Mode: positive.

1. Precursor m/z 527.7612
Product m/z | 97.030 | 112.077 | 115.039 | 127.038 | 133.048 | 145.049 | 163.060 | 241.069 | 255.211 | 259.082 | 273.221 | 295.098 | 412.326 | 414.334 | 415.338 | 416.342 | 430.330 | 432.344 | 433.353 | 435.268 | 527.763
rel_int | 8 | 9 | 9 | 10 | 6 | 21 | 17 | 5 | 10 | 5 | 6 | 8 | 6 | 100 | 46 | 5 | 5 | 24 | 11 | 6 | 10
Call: Fragments with one fitting formula: 115.039 C5H7O3+, 97.030 C5H5O2+. Formula: undetermined. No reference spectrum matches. RT = 3.0 min

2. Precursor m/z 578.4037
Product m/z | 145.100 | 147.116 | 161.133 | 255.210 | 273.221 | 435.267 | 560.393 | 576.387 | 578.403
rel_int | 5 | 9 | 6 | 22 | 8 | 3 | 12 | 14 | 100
ann | C11H13+ | C11H15+ | C12H17+ | C19H27+ | C19H29O+ | - | C33H54NO6+ loss of H2O | - | C33H56NO7+ precursor
Call: [M+H]+ of C33H55NO7; a weak lead is CC1CCC2(NC1)OC1CC3C4CCC5CC(OC6OC(CO)C(O)C(O)C6O)CCC5(C)C4CCC3(C)C1C2C or something close to it. (p = 0.52). RT = 3.3 min.
Ranked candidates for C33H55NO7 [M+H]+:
  CC1CCC2(NC1)OC1CC3C4CCC5CC(OC6OC(CO)C(O)C(O)C6O)CCC5(C)C4CCC3(C)C1C2C: 0.40
  Capsicastrine, CC1CCC(C(C)C2C(O)CC3C4CC=C5CC(OC6OC(CO)C(O)C(O)C6O)CCC5(C)C4CCC32C)NC1: 0.06
  none of these: 0.54

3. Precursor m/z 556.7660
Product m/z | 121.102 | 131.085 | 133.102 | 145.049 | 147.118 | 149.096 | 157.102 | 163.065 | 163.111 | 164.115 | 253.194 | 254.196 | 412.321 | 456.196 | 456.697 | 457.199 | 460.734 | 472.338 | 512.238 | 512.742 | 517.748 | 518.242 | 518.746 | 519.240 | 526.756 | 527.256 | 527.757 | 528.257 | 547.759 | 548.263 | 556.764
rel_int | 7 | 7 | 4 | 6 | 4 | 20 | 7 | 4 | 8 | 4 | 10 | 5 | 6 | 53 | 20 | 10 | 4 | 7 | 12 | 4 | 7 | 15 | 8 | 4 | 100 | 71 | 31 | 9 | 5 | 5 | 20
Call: Precursor loses CH2O to 526.756. Fragments with one fitting formula: 157.102 C12H13+, 121.102 C9H13+. Formula: undetermined. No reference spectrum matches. RT = 3.4 min

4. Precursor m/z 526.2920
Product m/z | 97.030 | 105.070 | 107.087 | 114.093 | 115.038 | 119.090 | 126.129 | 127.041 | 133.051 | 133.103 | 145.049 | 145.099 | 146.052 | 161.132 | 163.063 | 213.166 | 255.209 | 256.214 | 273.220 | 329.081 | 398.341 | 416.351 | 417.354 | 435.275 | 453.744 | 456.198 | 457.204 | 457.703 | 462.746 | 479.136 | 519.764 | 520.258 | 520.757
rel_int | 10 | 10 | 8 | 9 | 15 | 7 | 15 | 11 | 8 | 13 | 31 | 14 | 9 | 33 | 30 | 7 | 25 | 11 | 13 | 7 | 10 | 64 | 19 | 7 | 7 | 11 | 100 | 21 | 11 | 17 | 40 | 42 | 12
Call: Fragments with one fitting formula: 126.129 C8H16N+, 114.093 C6H12NO+, 105.070 C8H9+. Formula: undetermined. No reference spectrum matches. RT = 3.2 min

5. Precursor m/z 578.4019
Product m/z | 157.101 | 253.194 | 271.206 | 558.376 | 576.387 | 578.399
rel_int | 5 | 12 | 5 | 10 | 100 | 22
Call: Ion formula probably C33H56NO7+. RT = 3.4 min

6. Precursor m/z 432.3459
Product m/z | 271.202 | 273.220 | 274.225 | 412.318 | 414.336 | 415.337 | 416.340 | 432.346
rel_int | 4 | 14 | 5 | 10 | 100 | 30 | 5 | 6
ann | - | C19H29O+ loss of C8H17NO2 | - | - | C27H44NO2+ loss of H2O | - | - | C27H46NO3+ precursor
Call: [M+H]+ of C27H45NO3; a weak lead is CC1CNC2C(C)C3C(CC4C5CCC6CC(O)CCC6(C)C5CCC43C)OC2(O)C1 or something close to it. (p = 0.51). RT = 3.0 min.
Ranked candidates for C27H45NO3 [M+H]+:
  CC1CNC2C(C)C3C(CC4C5CCC6CC(O)CCC6(C)C5CCC43C)OC2(O)C1: 0.35
  CC1CNC2(CC1O)OC1CC3C4CCC5CC(O)CCC5(C)C4CCC3(C)C1C2C: 0.06
  Peimine, CC1CCC2N(C1)CC1C3CC4C(CC(O)C5CC(O)CCC54C)C3CCC1C2(C)O: 0.03
  none of these: 0.56

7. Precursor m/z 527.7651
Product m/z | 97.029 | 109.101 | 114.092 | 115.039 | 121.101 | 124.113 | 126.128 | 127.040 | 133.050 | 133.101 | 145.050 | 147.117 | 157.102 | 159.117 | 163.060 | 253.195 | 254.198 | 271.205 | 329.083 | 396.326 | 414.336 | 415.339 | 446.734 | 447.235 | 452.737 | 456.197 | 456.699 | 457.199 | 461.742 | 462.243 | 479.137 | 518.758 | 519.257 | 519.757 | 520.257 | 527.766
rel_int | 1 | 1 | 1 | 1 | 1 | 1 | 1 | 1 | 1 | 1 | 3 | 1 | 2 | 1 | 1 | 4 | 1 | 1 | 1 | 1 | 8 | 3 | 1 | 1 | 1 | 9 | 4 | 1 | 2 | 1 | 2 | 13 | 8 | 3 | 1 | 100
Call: Fragments with one fitting formula: 159.117 C12H15+, 157.102 C12H13+, 147.117 C11H15+, 133.101 C10H13+, 126.128 C8H16N+, 124.113 C8H14N+, 121.101 C9H13+, 115.039 C5H7O3+, 109.101 C8H13+. Formula: undetermined. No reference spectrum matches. RT = 3.4 min

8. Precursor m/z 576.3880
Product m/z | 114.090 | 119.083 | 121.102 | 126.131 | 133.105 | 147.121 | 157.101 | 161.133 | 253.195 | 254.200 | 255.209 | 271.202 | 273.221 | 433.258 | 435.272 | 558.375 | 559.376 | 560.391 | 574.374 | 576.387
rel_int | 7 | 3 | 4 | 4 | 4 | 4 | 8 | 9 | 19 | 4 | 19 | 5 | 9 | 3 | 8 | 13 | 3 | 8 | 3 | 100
ann | - | - | C9H13+ | - | - | - | C12H13+ | C12H17+ | C19H25+ | - | C19H27+ | - | C19H29O+ | C25H37O6+ loss of C8H17NO | C25H39O6+ loss of C8H15NO | C33H52NO6+ loss of H2O | - | - | - | C33H54NO7+ precursor
Call: [M+H]+ of C33H53NO7; a weak lead is 3beta-{O-glucopyranosyloxy}-22alphaN-spirosol-5-ene, CC1CCC2(NC1)OC1CC3C4CC=C5CC(OC6OC(CO)C(O)C(O)C6O)CCC5(C)C4CCC3(C)C1C2C or something close to it. (p = 0.57). RT = 3.2 min.
Ranked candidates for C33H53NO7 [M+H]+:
  3beta-{O-glucopyranosyloxy}-22alphaN-spirosol-5-ene, CC1CCC2(NC1)OC1CC3C4CC=C5CC(OC6OC(CO)C(O)C(O)C6O)CCC5(C)C4CCC3(C)C1C2C: 0.57
  CC1CC(O)C2C(C)C3C(CC4C5CC=C6CC(OC7OC(CO)C(O)C(O)C7O)CCC6(C)C5CCC43C)N2C1: 0.04
  none of these: 0.39

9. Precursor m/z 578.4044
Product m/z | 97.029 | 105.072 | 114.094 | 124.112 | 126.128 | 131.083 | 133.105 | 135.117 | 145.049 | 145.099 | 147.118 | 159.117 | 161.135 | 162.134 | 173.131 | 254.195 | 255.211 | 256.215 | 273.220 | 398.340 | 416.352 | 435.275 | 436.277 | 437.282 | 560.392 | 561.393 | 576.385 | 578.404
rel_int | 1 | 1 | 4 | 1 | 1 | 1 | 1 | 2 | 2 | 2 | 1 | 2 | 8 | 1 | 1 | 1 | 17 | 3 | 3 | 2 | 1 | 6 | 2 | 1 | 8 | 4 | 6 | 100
ann | C5H5O2+ | - | - | C8H14N+ | C8H16N+ | - | - | C10H15+ | C6H9O4+ | - | C11H15+ | C12H15+ | - | - | C13H17+ | - | C19H27+ | - | C19H29O+ | C27H44NO+ loss of C6H12O6 | C27H46NO2+ loss of C6H10O5 | C25H39O6+ loss of C8H17NO | - | - | C33H54NO6+ loss of H2O | - | - | C33H56NO7+ precursor
Call: [M+H]+ of C33H55NO7; a weak lead is CC1CCC2(NC1)OC1CC3C4CCC5CC(OC6OC(CO)C(O)C(O)C6O)CCC5(C)C4CCC3(C)C1C2C or something close to it. (p = 0.70). RT = 3.2 min.
Ranked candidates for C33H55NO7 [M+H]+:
  CC1CCC2(NC1)OC1CC3C4CCC5CC(OC6OC(CO)C(O)C(O)C6O)CCC5(C)C4CCC3(C)C1C2C: 0.70
  none of these: 0.30

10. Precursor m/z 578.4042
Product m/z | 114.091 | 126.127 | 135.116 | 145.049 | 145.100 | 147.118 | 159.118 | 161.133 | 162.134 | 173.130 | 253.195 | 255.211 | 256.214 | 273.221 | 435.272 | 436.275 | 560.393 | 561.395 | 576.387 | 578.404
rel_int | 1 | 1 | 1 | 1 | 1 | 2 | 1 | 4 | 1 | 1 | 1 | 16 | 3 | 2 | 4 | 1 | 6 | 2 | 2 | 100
ann | C6H12NO+ | C8H16N+ | C10H15+ | C6H9O4+ | C11H13+ | - | C12H15+ | C12H17+ | - | - | C19H25+ | C19H27+ | - | C19H29O+ | C25H39O6+ loss of C8H17NO | - | C33H54NO6+ loss of H2O | - | - | C33H56NO7+ precursor
Call: Likely CC1CCC2(NC1)OC1CC3C4CCC5CC(OC6OC(CO)C(O)C(O)C6O)CCC5(C)C4CCC3(C)C1C2C or a close isomer (C33H55NO7, [M+H]+). (p = 0.71). RT = 3.2 min.
Ranked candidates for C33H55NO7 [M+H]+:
  CC1CCC2(NC1)OC1CC3C4CCC5CC(OC6OC(CO)C(O)C(O)C6O)CCC5(C)C4CCC3(C)C1C2C: 0.71
  none of these: 0.29

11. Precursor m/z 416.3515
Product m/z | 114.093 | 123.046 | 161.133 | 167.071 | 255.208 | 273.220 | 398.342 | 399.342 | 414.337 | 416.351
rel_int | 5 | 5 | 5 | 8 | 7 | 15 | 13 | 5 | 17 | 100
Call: Likely Tomatidine, CC1CCC2(NC1)OC1CC3C4CCC5CC(O)CCC5(C)C4CCC3(C)C1C2C (C27H45NO2, [M+H]+). RT = 3.2 min

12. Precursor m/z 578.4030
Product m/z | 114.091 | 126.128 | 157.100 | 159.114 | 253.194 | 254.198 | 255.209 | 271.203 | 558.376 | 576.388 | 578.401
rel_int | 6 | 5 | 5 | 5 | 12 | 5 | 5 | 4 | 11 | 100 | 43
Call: The ion is C33H56NO7+. RT = 3.2 min

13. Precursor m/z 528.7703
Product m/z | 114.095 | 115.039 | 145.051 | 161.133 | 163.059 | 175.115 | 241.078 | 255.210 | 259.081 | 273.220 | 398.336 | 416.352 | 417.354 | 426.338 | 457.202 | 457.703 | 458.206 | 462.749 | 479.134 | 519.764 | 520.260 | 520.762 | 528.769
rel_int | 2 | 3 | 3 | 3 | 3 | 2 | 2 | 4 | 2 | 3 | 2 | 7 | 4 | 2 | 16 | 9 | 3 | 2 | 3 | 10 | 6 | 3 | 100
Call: Fragments with one fitting formula: 161.133 C12H17+, 115.039 C5H7O3+. Formula: undetermined. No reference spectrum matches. RT = 3.2 min

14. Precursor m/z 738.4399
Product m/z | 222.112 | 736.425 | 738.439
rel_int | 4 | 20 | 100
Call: The ion is C39H64NO12+. This scan alone may not settle the call. RT = 3.2 min

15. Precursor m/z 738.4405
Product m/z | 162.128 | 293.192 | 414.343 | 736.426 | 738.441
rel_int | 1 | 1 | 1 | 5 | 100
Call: The ion is C39H64NO12+. This scan alone may not settle the call. RT = 3.1 min

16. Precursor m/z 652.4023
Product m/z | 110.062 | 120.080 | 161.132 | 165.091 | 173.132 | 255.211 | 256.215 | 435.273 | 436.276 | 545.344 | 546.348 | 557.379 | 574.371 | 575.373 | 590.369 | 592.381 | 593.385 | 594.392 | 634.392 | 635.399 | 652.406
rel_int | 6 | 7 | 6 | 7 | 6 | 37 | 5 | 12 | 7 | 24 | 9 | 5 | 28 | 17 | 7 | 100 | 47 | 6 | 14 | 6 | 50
ann | - | C8H10N+ | C12H17+ | C10H13O2+ | C13H17+ | C19H27+ | - | C25H39O6+ | - | C32H49O7+ loss of C3H9NO3 | - | C34H53O6+ loss of CH5NO4 | C33H52NO7+ loss of C2H6O3 | - | C33H52NO8+ loss of C2H6O2 | C33H54NO8+ loss of C2H4O2 | - | - | C35H56NO9+ loss of H2O | - | C35H58NO10+ precursor
Call: Ion C35H58NO10+, likely [M+H]+ of C35H57NO10; structure open. (p = 0.85). RT = 3.2 min.
Ranked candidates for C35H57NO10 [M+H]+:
  CC(=O)OC1CC(CO)CNC12OC1CC3C4CCC5CC(OC6OC(CO)C(O)C(O)C6O)CCC5(C)C4CCC3(C)C1C2C (in silico): 0.21
  none of these: 0.79

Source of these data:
Source: Solanum lycopersicum
MS platform: maXis
Method: maXis QTOF, C18, positive mode
Material: stem
Data set: 3D Nightshade MaXis
Tags: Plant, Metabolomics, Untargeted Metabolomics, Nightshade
